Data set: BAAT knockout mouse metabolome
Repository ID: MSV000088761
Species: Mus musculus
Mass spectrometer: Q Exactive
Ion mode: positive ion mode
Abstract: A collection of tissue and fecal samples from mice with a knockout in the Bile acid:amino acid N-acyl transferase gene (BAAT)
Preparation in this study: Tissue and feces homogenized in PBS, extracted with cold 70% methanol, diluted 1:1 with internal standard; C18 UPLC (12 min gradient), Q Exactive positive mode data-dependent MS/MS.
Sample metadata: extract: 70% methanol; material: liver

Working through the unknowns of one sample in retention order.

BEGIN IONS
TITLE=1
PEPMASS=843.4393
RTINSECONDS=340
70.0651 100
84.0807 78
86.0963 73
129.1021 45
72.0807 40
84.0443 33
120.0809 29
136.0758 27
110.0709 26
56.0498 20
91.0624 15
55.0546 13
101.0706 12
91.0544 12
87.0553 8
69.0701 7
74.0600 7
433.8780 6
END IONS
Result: Fragments with one fitting formula: 110.0709 C5H8N3+, 101.0706 C4H9N2O+, 91.0544 C7H7+, 87.0553 C3H7N2O+, 86.0963 C5H12N+, 84.0807 C5H10N+, 84.0443 C4H6NO+, 74.0600 C3H8NO+, 72.0807 C4H10N+, 70.0651 C4H8N+, 69.0701 C5H9+, 56.0498 C3H6N+, 55.0546 C4H7+. Possible markers: 110.0709 (histidine immonium), 86.0963 (leucine or isoleucine immonium), 84.0807 (lysine or pipecolate immonium). No formula scored well. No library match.

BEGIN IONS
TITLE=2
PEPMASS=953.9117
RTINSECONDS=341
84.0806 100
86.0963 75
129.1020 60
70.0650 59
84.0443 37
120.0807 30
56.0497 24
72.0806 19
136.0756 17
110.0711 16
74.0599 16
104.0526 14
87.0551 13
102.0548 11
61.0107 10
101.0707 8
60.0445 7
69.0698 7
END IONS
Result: Fragments with one fitting formula: 110.0711 C5H8N3+, 102.0548 C4H8NO2+, 101.0707 C4H9N2O+, 87.0551 C3H7N2O+, 86.0963 C5H12N+, 84.0806 C5H10N+, 84.0443 C4H6NO+, 74.0599 C3H8NO+, 72.0806 C4H10N+, 70.0650 C4H8N+, 69.0698 C5H9+, 60.0445 C2H6NO+, 56.0497 C3H6N+. Possible markers: 110.0711 (histidine immonium), 86.0963 (leucine or isoleucine immonium), 84.0806 (lysine or pipecolate immonium). No formula scored well. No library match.

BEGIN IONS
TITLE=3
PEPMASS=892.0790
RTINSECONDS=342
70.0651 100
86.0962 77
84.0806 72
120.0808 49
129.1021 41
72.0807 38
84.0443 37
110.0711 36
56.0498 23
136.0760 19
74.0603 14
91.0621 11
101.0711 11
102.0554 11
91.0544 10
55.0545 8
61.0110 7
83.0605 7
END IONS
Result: Fragments with one fitting formula: 110.0711 C5H8N3+, 102.0554 C4H8NO2+, 101.0711 C4H9N2O+, 91.0544 C7H7+, 86.0962 C5H12N+, 84.0806 C5H10N+, 84.0443 C4H6NO+, 83.0605 C4H7N2+, 74.0603 C3H8NO+, 72.0807 C4H10N+, 70.0651 C4H8N+, 56.0498 C3H6N+, 55.0545 C4H7+. Possible markers: 110.0711 (histidine immonium), 86.0962 (leucine or isoleucine immonium), 84.0806 (lysine or pipecolate immonium). No formula scored well. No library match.

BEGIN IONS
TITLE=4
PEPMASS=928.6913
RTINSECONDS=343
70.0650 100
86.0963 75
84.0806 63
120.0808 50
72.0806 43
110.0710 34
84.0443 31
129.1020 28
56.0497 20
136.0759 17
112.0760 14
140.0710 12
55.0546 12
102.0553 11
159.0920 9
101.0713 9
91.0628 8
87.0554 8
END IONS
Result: Fragments with one fitting formula: 159.0920 C10H11N2+, 140.0710 C7H10NO2+, 112.0760 C6H10NO+, 110.0710 C5H8N3+, 102.0553 C4H8NO2+, 101.0713 C4H9N2O+, 87.0554 C3H7N2O+, 86.0963 C5H12N+, 84.0806 C5H10N+, 84.0443 C4H6NO+, 72.0806 C4H10N+, 70.0650 C4H8N+, 56.0497 C3H6N+, 55.0546 C4H7+. Possible markers: 110.0710 (histidine immonium), 86.0963 (leucine or isoleucine immonium), 84.0806 (lysine or pipecolate immonium). No formula scored well. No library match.

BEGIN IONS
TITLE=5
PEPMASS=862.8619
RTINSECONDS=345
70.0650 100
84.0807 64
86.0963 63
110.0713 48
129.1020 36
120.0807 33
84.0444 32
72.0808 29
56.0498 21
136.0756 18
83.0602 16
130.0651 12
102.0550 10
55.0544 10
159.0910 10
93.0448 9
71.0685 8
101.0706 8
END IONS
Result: Fragments with one fitting formula: 159.0910 C10H11N2+, 130.0651 C9H8N+, 110.0713 C5H8N3+, 102.0550 C4H8NO2+, 101.0706 C4H9N2O+, 93.0448 C5H5N2+, 86.0963 C5H12N+, 84.0807 C5H10N+, 84.0444 C4H6NO+, 83.0602 C4H7N2+, 72.0808 C4H10N+, 70.0650 C4H8N+, 56.0498 C3H6N+, 55.0544 C4H7+. Possible markers: 110.0713 (histidine immonium), 86.0963 (leucine or isoleucine immonium), 84.0807 (lysine or pipecolate immonium). No formula scored well. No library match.

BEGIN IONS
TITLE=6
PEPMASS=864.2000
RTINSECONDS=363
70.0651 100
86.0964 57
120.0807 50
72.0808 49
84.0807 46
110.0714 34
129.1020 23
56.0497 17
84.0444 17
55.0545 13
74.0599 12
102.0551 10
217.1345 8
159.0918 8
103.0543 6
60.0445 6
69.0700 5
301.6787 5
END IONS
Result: Fragments with one fitting formula: 159.0918 C10H11N2+, 110.0714 C5H8N3+, 103.0543 C8H7+, 102.0551 C4H8NO2+, 86.0964 C5H12N+, 84.0807 C5H10N+, 84.0444 C4H6NO+, 74.0599 C3H8NO+, 72.0808 C4H10N+, 70.0651 C4H8N+, 69.0700 C5H9+, 60.0445 C2H6NO+, 56.0497 C3H6N+, 55.0545 C4H7+. Possible markers: 110.0714 (histidine immonium), 86.0964 (leucine or isoleucine immonium), 84.0807 (lysine or pipecolate immonium). No formula scored well. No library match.

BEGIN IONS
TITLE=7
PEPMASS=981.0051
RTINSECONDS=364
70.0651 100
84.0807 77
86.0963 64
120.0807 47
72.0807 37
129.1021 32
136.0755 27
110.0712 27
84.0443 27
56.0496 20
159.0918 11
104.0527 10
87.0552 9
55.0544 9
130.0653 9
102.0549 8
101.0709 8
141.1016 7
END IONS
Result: Fragments with one fitting formula: 159.0918 C10H11N2+, 130.0653 C9H8N+, 110.0712 C5H8N3+, 102.0549 C4H8NO2+, 101.0709 C4H9N2O+, 87.0552 C3H7N2O+, 86.0963 C5H12N+, 84.0807 C5H10N+, 84.0443 C4H6NO+, 72.0807 C4H10N+, 70.0651 C4H8N+, 56.0496 C3H6N+, 55.0544 C4H7+. Possible markers: 110.0712 (histidine immonium), 86.0963 (leucine or isoleucine immonium), 84.0807 (lysine or pipecolate immonium). No formula scored well. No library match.

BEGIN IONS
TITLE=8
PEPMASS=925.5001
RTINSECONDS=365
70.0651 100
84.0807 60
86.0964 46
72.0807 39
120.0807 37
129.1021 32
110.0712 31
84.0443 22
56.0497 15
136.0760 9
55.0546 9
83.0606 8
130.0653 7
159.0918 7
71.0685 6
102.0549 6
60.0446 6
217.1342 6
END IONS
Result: Fragments with one fitting formula: 159.0918 C10H11N2+, 130.0653 C9H8N+, 110.0712 C5H8N3+, 102.0549 C4H8NO2+, 86.0964 C5H12N+, 84.0807 C5H10N+, 84.0443 C4H6NO+, 83.0606 C4H7N2+, 72.0807 C4H10N+, 70.0651 C4H8N+, 60.0446 C2H6NO+, 56.0497 C3H6N+, 55.0546 C4H7+. Possible markers: 110.0712 (histidine immonium), 86.0964 (leucine or isoleucine immonium), 84.0807 (lysine or pipecolate immonium). No formula scored well. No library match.

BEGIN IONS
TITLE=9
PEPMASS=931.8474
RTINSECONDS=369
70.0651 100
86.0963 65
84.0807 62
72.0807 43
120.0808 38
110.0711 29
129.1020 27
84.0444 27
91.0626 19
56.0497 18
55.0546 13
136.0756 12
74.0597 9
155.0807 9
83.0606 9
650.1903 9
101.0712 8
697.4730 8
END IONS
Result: Fragments with one fitting formula: 110.0711 C5H8N3+, 101.0712 C4H9N2O+, 86.0963 C5H12N+, 84.0807 C5H10N+, 84.0444 C4H6NO+, 83.0606 C4H7N2+, 74.0597 C3H8NO+, 72.0807 C4H10N+, 70.0651 C4H8N+, 56.0497 C3H6N+, 55.0546 C4H7+. Possible markers: 110.0711 (histidine immonium), 86.0963 (leucine or isoleucine immonium), 84.0807 (lysine or pipecolate immonium). No formula scored well. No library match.

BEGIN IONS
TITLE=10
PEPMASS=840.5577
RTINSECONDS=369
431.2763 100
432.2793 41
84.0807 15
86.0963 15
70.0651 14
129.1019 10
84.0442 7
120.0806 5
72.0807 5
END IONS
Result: Fragments with one fitting formula: 86.0963 C5H12N+, 84.0807 C5H10N+, 84.0442 C4H6NO+, 72.0807 C4H10N+, 70.0651 C4H8N+. No formula scored well. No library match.

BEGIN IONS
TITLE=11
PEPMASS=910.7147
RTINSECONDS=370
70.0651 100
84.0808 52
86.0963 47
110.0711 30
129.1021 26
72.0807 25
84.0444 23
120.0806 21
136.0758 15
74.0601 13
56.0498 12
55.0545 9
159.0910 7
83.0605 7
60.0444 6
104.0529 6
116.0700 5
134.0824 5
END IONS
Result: Fragments with one fitting formula: 159.0910 C10H11N2+, 116.0700 C5H10NO2+, 110.0711 C5H8N3+, 86.0963 C5H12N+, 84.0808 C5H10N+, 84.0444 C4H6NO+, 83.0605 C4H7N2+, 74.0601 C3H8NO+, 72.0807 C4H10N+, 70.0651 C4H8N+, 60.0444 C2H6NO+, 56.0498 C3H6N+, 55.0545 C4H7+. Possible markers: 110.0711 (histidine immonium), 86.0963 (leucine or isoleucine immonium), 84.0808 (lysine or pipecolate immonium). No formula scored well. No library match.

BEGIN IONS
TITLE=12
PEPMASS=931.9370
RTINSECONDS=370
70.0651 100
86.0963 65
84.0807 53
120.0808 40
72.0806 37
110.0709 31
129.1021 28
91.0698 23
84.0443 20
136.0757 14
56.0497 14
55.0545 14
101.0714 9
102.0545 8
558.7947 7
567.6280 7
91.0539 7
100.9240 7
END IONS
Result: Fragments with one fitting formula: 110.0709 C5H8N3+, 102.0545 C4H8NO2+, 101.0714 C4H9N2O+, 91.0539 C7H7+, 86.0963 C5H12N+, 84.0807 C5H10N+, 84.0443 C4H6NO+, 72.0806 C4H10N+, 70.0651 C4H8N+, 56.0497 C3H6N+, 55.0545 C4H7+. Possible markers: 110.0709 (histidine immonium), 86.0963 (leucine or isoleucine immonium), 84.0807 (lysine or pipecolate immonium). No formula scored well. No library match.

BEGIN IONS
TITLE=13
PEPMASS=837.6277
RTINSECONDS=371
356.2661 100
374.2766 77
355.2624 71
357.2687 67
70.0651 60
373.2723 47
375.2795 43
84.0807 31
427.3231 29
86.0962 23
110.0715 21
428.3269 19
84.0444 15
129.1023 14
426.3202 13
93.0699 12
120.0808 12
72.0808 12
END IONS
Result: Fragments with one fitting formula: 110.0715 C5H8N3+, 93.0699 C7H9+, 86.0962 C5H12N+, 84.0807 C5H10N+, 84.0444 C4H6NO+, 72.0808 C4H10N+, 70.0651 C4H8N+. Possible markers: 110.0715 (histidine immonium), 86.0962 (leucine or isoleucine immonium), 84.0807 (lysine or pipecolate immonium). No formula scored well. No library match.

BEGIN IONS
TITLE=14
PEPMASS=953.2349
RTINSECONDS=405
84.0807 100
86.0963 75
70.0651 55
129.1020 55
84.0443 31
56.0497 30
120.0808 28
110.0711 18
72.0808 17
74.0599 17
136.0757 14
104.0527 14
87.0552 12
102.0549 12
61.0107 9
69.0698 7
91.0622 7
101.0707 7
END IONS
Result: Fragments with one fitting formula: 110.0711 C5H8N3+, 102.0549 C4H8NO2+, 101.0707 C4H9N2O+, 87.0552 C3H7N2O+, 86.0963 C5H12N+, 84.0807 C5H10N+, 84.0443 C4H6NO+, 74.0599 C3H8NO+, 72.0808 C4H10N+, 70.0651 C4H8N+, 69.0698 C5H9+, 56.0497 C3H6N+. Possible markers: 110.0711 (histidine immonium), 86.0963 (leucine or isoleucine immonium), 84.0807 (lysine or pipecolate immonium). No formula scored well. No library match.

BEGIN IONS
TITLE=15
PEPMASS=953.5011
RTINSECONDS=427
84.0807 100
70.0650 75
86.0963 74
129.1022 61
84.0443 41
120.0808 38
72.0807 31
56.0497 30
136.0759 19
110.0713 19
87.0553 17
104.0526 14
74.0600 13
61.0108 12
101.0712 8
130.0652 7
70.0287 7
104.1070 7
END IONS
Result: Fragments with one fitting formula: 130.0652 C9H8N+, 110.0713 C5H8N3+, 104.1070 C5H14NO+, 101.0712 C4H9N2O+, 87.0553 C3H7N2O+, 86.0963 C5H12N+, 84.0807 C5H10N+, 84.0443 C4H6NO+, 74.0600 C3H8NO+, 72.0807 C4H10N+, 70.0650 C4H8N+, 70.0287 C3H4NO+, 56.0497 C3H6N+. Possible markers: 110.0713 (histidine immonium), 86.0963 (leucine or isoleucine immonium), 84.0807 (lysine or pipecolate immonium). No formula scored well. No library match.

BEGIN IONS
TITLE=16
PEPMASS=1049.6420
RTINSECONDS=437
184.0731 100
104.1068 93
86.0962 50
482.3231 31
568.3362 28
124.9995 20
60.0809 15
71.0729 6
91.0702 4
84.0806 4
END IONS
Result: Best ion formula, uncertain: C49H99N2O17P2+.
Peak assignments: 60.0809: C3H10N+; 84.0806: C5H10N+; 86.0962: C5H12N+; 104.1068: C5H14NO+; 124.9995: C2H6O4P+; 184.0731: C5H15NO4P+; 482.3231: C23H49NO7P+

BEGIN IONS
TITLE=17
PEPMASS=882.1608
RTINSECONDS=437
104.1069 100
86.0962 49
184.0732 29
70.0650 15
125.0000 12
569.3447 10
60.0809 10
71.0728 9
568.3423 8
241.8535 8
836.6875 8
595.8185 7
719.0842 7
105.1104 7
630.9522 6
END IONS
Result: Fragments with one fitting formula: 104.1069 C5H14NO+, 86.0962 C5H12N+, 70.0650 C4H8N+, 60.0809 C3H10N+. Possible markers: 104.1069 (choline). No formula scored well. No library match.

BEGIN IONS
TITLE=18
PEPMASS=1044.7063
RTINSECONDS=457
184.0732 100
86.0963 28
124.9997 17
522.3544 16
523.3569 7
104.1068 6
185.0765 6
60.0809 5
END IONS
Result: The ion is C52H105N2O14P2+. The selected precursor is its M+1 isotope peak.
